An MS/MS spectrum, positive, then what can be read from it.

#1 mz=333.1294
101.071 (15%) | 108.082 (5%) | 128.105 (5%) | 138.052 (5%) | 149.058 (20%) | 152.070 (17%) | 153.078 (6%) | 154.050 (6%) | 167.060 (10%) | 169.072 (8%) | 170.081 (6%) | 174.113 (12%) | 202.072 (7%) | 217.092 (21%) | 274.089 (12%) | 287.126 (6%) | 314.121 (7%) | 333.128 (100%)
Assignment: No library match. No formula scored well. Precursor loses CH2O2 to 287.126. Small ions: 101.071 C4H9N2O+. tR 19 s.

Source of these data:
Organism or sample type: Citrus sinensis
Mass spectrometer: maXis 4G
Preparation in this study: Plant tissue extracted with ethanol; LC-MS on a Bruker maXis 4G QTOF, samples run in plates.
Material: Leaf
Strain: Parson Brown
Health: Sick
Hlb disease rating: 4
Genotype: rootstock: Sour Orange
Dataset: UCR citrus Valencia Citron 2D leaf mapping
